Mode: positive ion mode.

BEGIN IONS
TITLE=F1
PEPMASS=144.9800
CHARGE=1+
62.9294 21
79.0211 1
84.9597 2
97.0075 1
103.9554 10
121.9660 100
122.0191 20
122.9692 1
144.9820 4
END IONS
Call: Reads as inorganic or metal-containing ion. Retention time: 2.2 min.

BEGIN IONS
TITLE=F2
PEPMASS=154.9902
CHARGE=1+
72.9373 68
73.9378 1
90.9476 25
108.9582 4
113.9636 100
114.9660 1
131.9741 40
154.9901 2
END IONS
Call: Reads as inorganic or metal-containing ion. Retention time: 2.2 min.

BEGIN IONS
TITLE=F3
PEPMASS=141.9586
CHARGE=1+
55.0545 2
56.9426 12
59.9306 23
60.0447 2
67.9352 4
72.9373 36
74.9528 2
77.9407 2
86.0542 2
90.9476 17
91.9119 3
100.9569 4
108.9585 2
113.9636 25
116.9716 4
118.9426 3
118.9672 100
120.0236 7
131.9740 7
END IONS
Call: Reads as inorganic or metal-containing ion. Retention time: 2.2 min.

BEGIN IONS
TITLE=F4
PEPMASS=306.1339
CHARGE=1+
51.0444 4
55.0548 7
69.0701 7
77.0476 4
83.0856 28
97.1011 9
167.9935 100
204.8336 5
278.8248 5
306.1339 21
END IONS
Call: Tentative composition C17H24NS2+. Retention time: 2.3 min.
Annotated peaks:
- 55.0548: C4H7+
- 69.0701: C5H9+
- 83.0856: C6H11+
- 97.1011: C7H13+
- 167.9935: C7H6NS2+
- 306.1339: precursor

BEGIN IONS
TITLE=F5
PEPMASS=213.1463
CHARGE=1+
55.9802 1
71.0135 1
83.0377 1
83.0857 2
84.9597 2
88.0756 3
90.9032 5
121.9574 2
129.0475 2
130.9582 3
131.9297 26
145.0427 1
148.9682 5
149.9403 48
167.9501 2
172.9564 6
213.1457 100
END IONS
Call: Reads as inorganic or metal-containing ion. Retention time: 2.3 min.

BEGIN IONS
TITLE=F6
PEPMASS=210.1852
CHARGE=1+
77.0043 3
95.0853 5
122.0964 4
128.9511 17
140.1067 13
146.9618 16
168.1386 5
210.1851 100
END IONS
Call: Reads as inorganic or metal-containing ion. This scan alone may not settle the call. Retention time: 2.3 min.

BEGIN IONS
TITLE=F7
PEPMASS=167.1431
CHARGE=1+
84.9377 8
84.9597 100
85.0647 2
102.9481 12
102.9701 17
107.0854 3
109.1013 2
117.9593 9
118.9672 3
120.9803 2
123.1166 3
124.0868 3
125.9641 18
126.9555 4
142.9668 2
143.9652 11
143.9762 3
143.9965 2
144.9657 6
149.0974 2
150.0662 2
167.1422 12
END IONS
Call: Reads as inorganic or metal-containing ion. Retention time: 2.3 min.

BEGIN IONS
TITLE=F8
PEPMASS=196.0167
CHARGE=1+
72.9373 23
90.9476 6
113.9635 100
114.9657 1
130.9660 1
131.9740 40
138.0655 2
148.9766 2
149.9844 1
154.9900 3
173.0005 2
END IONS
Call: Reads as inorganic or metal-containing ion. Retention time: 2.3 min.

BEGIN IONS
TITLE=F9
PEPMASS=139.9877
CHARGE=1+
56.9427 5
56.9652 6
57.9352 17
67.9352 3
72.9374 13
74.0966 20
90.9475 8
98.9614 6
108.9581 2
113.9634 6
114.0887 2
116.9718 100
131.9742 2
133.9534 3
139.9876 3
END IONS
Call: Reads as inorganic or metal-containing ion. Retention time: 2.3 min.

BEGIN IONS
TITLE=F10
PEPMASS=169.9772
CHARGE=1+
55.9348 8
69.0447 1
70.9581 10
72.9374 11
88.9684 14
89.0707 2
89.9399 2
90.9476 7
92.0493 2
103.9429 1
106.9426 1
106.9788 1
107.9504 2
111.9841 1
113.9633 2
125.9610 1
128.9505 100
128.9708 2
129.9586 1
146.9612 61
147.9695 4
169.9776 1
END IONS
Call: Reads as inorganic or metal-containing ion. Retention time: 2.3 min.

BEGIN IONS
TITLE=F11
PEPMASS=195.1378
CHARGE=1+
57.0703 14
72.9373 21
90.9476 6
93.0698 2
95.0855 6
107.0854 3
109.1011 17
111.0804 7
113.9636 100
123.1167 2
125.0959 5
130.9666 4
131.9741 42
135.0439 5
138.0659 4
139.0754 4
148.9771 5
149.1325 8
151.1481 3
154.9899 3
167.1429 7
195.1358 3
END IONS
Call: Likely formula C12H18O2 ([M+H]+, ion C12H19O2+). Much of the strong signal is not assigned to this ion. Retention time: 2.3 min.

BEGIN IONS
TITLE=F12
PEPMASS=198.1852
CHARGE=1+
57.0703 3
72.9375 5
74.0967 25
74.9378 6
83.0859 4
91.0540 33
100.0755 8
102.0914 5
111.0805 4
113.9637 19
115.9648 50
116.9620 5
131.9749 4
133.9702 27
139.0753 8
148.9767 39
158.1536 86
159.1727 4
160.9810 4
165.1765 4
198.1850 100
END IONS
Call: Tentative composition C12H24NO+. Retention time: 2.3 min.
Annotated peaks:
- 74.0967: C4H12N+
- 83.0859: C6H11+
- 91.0540: C7H7+
- 100.0755: C5H10NO+
- 102.0914: C5H12NO+
- 111.0805: C7H11O+
- 158.1536: C9H20NO+
- 198.1850: precursor

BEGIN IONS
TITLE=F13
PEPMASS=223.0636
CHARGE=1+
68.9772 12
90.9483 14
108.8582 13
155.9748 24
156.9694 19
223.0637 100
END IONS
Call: Reads as inorganic or metal-containing ion. This scan alone may not settle the call. Retention time: 2.3 min.

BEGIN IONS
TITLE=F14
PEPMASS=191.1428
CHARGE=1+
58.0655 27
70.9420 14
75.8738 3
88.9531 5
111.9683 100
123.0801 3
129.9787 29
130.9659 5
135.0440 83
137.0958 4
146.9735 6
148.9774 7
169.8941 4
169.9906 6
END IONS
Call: Ion formula C13H19O+; adduct and structure open. This scan alone may not settle the call. Much of the strong signal is not assigned to this ion. Retention time: 2.3 min.

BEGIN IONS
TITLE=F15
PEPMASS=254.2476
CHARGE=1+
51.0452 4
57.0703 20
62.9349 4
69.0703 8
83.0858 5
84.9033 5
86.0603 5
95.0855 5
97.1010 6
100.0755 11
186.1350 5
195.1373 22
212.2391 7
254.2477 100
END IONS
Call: Likely formula C16H31NO ([M+H]+, ion C16H32NO+). Retention time: 2.3 min.
Annotated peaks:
- 57.0703: C4H9+
- 69.0703: C5H9+
- 83.0858: C6H11+
- 86.0603: C4H8NO+
- 95.0855: C7H11+
- 97.1010: C7H13+
- 100.0755: C5H10NO+
- 254.2477: precursor
Structure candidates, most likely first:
- N-tetradec-1-enylacetamide, CCCCCCCCCCCCC=CNC(C)=O as [M+H]+ 23%
- N-(3-hydroxytetradecan-2-yl)acetamide, CCCCCCCCCCCC(O)C(C)NC(C)=O as [M+H-H2O]+ 3%
- other 74%

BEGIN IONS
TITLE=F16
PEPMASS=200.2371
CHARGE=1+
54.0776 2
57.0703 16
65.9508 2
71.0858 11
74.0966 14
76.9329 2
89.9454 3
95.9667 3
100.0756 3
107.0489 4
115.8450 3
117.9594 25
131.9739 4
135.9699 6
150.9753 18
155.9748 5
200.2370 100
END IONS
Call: Ion formula C13H30N+; adduct and structure open. Retention time: 2.4 min.

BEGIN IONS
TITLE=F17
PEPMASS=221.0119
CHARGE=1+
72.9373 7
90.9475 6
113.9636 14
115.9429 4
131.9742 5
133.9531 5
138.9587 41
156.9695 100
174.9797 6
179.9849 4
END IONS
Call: Reads as inorganic or metal-containing ion. Retention time: 2.4 min.

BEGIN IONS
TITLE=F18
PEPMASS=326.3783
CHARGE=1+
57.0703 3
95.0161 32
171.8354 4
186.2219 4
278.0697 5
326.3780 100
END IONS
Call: Tentative composition C22H48N+. Retention time: 2.4 min.

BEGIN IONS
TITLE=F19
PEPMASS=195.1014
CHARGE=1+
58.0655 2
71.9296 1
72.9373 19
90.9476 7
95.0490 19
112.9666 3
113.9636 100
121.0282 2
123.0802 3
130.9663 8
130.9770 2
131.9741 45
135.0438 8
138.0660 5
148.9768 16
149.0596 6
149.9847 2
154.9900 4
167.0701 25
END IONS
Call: Tentative composition C11H15O3+. Much of the strong signal is not assigned to this ion. Retention time: 2.5 min.

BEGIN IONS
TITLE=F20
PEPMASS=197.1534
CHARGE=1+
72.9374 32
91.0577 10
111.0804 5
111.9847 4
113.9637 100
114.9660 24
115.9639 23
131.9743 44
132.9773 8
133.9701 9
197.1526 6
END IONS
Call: Reads as inorganic or metal-containing ion. Retention time: 2.5 min.

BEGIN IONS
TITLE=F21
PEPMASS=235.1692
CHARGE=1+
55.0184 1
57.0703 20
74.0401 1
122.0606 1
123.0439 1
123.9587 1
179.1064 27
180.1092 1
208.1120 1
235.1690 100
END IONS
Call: Tentatively 3,5-Ditert-butyl-4-hydroxybenzaldehyde, CC(C)(C)c1cc(C=O)cc(C(C)(C)C)c1O or a related isomer (C15H22O2, [M+H]+). Retention time: 2.5 min.
Annotated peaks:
- 57.0703: C4H9+
- 179.1064: C11H15O2+
- 235.1690: precursor
Structure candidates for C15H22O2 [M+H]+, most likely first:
- 3,5-Ditert-butyl-4-hydroxybenzaldehyde, CC(C)(C)c1cc(C=O)cc(C(C)(C)C)c1O 44%
- 3,5-Di-tert-butylsalicylaldehyde, CC(C)(C)c1cc(C=O)c(O)c(C(C)(C)C)c1 6%
- other 50%

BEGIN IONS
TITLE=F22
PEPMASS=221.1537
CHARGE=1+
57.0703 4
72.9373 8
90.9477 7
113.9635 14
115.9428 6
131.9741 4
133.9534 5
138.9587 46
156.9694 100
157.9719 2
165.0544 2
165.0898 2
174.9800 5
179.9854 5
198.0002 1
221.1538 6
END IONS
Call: Tentative composition C14H21O2+. This spectrum alone may not be enough to confirm it. Much of the strong signal is not assigned to this ion. Retention time: 2.5 min.

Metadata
MS platform: Q Exactive
Study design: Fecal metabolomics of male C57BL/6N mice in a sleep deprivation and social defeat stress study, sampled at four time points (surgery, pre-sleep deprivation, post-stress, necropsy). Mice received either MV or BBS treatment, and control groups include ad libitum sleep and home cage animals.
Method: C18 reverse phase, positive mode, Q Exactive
Run type: blank
Title: ONR Primary - Stool
Tags: sleep, GNPS, ONR, Stool, Metabolomics
